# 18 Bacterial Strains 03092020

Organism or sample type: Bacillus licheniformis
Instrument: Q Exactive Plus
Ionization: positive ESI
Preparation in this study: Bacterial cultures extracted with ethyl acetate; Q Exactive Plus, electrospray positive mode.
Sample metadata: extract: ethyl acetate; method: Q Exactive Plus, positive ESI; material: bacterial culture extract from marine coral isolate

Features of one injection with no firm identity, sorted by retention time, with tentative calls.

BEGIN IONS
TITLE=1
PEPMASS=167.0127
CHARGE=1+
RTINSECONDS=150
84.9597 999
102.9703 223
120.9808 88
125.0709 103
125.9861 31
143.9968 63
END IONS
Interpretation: Reads as inorganic or metal-containing ion. (p = 0.80)

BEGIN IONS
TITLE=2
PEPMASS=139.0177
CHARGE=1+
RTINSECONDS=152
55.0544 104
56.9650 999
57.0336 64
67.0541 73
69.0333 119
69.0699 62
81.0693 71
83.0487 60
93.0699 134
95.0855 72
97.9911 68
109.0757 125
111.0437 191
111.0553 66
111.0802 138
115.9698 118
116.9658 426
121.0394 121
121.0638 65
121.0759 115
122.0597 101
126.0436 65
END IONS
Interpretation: Small ions: 57.0336 C3H5O+, 55.0544 C4H7+. Formula: undetermined. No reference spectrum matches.

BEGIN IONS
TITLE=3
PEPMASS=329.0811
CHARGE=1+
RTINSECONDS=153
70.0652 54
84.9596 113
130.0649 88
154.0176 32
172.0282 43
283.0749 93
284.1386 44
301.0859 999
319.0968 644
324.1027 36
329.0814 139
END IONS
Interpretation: Losses from the precursor: CO to 301.0859. Small ions: 130.0649 C9H8N+, 70.0652 C4H8N+. Formula: undetermined. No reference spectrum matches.

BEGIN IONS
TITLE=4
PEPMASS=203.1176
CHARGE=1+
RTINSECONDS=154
138.0568 46
144.0808 999 C10H10N+ loss of C2H5NO
160.0519 186
169.0570 135
END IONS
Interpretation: [M+H]+ of C12H14N2O; a weak lead is N-Acetyltryptamine, CC(=O)NCCc1c[nH]c2ccccc12 or something close to it. Class: Indoles and derivatives. (p = 0.58).
Chance of each structure for C12H14N2O [M+H]+: N-Acetyltryptamine, CC(=O)NCCc1c[nH]c2ccccc12 0.29; other 0.71

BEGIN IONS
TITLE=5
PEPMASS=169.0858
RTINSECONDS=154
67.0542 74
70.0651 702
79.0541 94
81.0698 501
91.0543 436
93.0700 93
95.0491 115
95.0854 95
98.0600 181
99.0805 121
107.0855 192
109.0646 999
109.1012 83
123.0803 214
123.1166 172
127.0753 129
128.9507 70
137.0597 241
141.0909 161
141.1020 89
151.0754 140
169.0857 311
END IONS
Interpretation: Losses from the precursor: CO to 141.0909, CH4O to 137.0597, CH2O2 to 123.0803, C2H4O2 to 109.0646. Small ions: 151.0754 C9H11O2+, 141.0909 C8H13O2+, 127.0753 C7H11O2+, 123.0803 C8H11O+, 109.1012 C8H13+, 109.0646 C7H9O+, 107.0855 C8H11+, 99.0805 C6H11O+, 98.0600 C5H8NO+, 95.0854 C7H11+, 95.0491 C6H7O+, 93.0700 C7H9+, 91.0543 C7H7+, 81.0698 C6H9+, 79.0541 C6H7+, 67.0542 C5H7+. Formula: undetermined. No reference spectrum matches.

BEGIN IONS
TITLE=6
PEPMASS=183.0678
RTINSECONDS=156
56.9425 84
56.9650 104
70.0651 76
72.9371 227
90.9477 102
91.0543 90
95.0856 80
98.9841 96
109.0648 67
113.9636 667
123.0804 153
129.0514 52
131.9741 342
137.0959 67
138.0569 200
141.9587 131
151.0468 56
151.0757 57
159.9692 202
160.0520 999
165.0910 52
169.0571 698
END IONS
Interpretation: Small ions: 95.0856 C7H11+, 91.0543 C7H7+, 70.0651 C4H8N+. Formula: undetermined. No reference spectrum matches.

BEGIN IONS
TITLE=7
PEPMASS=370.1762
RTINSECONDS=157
84.9597 63
87.0442 31
89.0597 50
96.0443 33
98.0601 183 C5H8NO+
101.0597 39
110.0598 50 C6H8NO+
120.0443 31
126.0549 142 C6H8NO2+
138.0549 103 C7H8NO2+
140.0704 225 C7H10NO2+
144.0808 161 C10H10N+
156.0656 625 C7H10NO3+
168.0655 834 C8H10NO3+
173.1073 118 C11H13N2+ loss of C9H11NO4
198.0759 999 C9H12NO4+ loss of C11H12N2
283.0744 66
301.0860 729
319.0967 449
324.1019 41
329.0810 330
347.0917 138
END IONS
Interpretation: Tentative composition C20H24N3O4+. (p = 0.55)

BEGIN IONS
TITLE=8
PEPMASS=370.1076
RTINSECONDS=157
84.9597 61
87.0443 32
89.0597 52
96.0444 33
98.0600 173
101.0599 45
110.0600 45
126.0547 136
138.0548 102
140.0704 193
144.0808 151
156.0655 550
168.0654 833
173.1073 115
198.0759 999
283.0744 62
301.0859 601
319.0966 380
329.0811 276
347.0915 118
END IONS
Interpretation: Ranked ion formulas (unconfirmed): C23H16NO4+, score 0.89. If C23H16NO4+: fragment formulas: 329.0811 C21H13O4+, 301.0859 C20H13O3+, 283.0744 C20H11O2+, 138.0548 C7H8NO2+. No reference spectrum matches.

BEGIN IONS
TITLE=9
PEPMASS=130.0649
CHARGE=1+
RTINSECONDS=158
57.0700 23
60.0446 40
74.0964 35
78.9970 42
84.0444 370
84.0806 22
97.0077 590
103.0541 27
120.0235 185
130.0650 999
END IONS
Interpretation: Ion formula C9H8N+; adduct and structure open. Possibly formed in the source. Some main peaks are unassigned, so the spectrum may be mixed.

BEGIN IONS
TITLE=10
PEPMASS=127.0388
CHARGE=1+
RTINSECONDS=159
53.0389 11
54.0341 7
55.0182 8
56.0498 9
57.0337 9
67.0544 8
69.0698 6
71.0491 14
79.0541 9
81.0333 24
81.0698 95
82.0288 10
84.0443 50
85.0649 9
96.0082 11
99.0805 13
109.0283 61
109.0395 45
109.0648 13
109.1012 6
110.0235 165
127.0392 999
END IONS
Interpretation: Ion formula C6H7O3+; adduct and structure open.

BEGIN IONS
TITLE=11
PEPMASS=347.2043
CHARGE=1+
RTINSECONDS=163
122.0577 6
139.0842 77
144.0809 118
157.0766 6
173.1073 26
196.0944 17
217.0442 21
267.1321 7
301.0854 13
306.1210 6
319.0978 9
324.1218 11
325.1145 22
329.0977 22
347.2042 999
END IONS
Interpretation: Ion formula C15H32NaO7+; adduct and structure open. Another ion of the same compound would help confirm this.

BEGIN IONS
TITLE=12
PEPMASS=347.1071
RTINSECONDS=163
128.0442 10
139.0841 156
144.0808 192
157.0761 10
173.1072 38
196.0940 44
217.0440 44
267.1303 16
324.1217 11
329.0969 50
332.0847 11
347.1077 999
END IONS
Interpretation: Losses from the precursor: H2O to 329.0969. Small ions: 173.1072 C11H13N2+, 157.0761 C10H9N2+, 144.0808 C10H10N+. Ranked ion formulas (unconfirmed): C11H20N2NaO9+, score 0.26; C12H16N6NaO5+, score 0.16. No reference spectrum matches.

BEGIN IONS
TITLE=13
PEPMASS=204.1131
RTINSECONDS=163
56.9650 37
136.0618 36
138.0567 82
144.0809 999 C10H10N+ loss of CH4N2O
145.0843 292
160.0519 313
169.0571 225
187.0863 204 C11H11N2O+ loss of NH3
190.9449 35
END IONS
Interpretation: Likely formula C11H13N3O ([M+H]+, ion C11H14N3O+). (p = 0.90).
Chance of each structure for C11H13N3O [M+H]+: NC(=O)NCCc1c[nH]c2ccccc12 0.10; 5-Carboxamidotryptamine, NCCc1c[nH]c2ccc(C(N)=O)cc12 0.05; other 0.85

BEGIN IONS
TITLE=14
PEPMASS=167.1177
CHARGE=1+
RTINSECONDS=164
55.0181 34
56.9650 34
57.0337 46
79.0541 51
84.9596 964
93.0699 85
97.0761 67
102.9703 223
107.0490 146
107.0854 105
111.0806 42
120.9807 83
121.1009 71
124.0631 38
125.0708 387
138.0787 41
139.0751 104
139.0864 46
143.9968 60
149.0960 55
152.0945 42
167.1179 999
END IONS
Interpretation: Ion formula C9H15N2O+; adduct and structure open.

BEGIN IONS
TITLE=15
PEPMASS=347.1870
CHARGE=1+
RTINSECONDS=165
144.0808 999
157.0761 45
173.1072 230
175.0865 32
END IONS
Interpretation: Ranked ion formulas (unconfirmed): C21H23N4O+, score 0.82. If right, neutral C21H22N4O, [M+H]+. If C21H23N4O+: fragment formulas: 173.1072 C11H13N2+, 157.0761 C10H9N2+, 144.0808 C10H10N+. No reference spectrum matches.

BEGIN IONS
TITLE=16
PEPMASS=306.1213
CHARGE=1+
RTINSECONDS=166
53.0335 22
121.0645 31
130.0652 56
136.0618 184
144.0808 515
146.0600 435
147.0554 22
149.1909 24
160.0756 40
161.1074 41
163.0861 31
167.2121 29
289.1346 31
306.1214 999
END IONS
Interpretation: Small ions: 161.1074 C10H13N2+, 144.0808 C10H10N+, 136.0618 C5H6N5+, 130.0652 C9H8N+, 121.0645 C8H9O+. Formula: undetermined. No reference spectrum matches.

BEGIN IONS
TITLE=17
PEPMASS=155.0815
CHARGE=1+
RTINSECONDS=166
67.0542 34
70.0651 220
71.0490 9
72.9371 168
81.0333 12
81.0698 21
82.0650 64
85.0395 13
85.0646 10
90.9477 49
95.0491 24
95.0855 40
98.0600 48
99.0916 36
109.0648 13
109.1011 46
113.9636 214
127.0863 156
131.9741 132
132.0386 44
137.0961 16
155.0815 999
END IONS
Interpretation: [M+H]+ of C7H10N2O2; probably Cyclo-prolylglycine, O=C1NCC(=O)N2CCCC12 or a near isomer.

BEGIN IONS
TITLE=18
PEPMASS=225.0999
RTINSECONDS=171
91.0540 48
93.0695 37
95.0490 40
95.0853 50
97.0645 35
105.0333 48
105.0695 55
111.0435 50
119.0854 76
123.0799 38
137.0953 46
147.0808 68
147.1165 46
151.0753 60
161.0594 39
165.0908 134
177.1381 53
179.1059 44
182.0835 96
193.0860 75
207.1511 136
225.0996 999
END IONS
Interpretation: Small ions: 119.0854 C9H11+, 105.0695 C8H9+, 97.0645 C6H9O+, 95.0853 C7H11+, 95.0490 C6H7O+, 93.0695 C7H9+, 91.0540 C7H7+. Formula: undetermined. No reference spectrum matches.

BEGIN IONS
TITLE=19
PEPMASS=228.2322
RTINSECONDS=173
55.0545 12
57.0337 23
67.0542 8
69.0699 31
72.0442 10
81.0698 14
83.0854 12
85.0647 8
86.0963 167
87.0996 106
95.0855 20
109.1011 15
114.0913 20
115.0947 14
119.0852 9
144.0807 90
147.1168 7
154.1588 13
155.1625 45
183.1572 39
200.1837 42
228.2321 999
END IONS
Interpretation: Tentative composition C14H30NO+. This spectrum alone may not be enough to confirm it.

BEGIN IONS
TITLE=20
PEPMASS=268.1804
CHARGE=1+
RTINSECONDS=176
86.0963 114 C5H12N+ loss of C12H10N2
125.1071 679 C7H13N2+ loss of C10H9N
144.0808 999 C10H10N+ loss of C7H12N2
227.1752 153
245.0692 63
268.1806 412 C17H22N3+ (precursor)
END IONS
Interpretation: Likely formula C17H21N3 ([M+H]+, ion C17H22N3+). (p = 0.81)

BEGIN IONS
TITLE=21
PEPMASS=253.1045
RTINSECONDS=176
81.0700 29 C6H9+ loss of C5H9NaO5
93.0698 36 C7H9+ loss of C4H9NaO5
95.0855 38 C7H11+ loss of C4H7NaO5
105.0697 56 C8H9+ loss of C3H9NaO5
106.0730 25
107.0852 34 C8H11+ loss of C3H7NaO5
109.1013 24 C8H13+ loss of C3H5NaO5
119.0855 37 C9H11+ loss of C2H7NaO5
123.0803 33 C8H11O+ loss of C3H7NaO4
133.1010 42 C10H13+ loss of CH5NaO5
135.0801 29 C9H11O+ loss of C2H7NaO4
137.0962 24 C9H13O+ loss of C2H5NaO4
144.0808 110
147.1171 24
157.1009 24
171.1167 24
175.1113 37
181.0838 37 C8H14NaO3+ loss of C3H4O2
193.1219 23
212.1474 31
235.1322 48
253.1042 999 C11H18NaO5+ (precursor)
END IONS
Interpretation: Likely formula C11H18O5 ([M+Na]+, ion C11H18NaO5+). Another ion of the same compound would help confirm this. (p = 0.92)

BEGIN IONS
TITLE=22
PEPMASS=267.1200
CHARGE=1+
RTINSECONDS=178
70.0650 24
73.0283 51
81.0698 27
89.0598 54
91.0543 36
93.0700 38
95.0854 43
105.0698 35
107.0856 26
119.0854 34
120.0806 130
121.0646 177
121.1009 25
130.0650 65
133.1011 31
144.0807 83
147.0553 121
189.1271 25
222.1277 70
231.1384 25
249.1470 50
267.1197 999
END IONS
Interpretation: Small ions: 144.0807 C10H10N+, 130.0650 C9H8N+, 121.1009 C9H13+, 120.0806 C8H10N+, 107.0856 C8H11+, 105.0698 C8H9+, 95.0854 C7H11+, 93.0700 C7H9+, 91.0543 C7H7+, 89.0598 C4H9O2+, 81.0698 C6H9+, 73.0283 C3H5O2+, 70.0650 C4H8N+. Formula: undetermined. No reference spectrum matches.
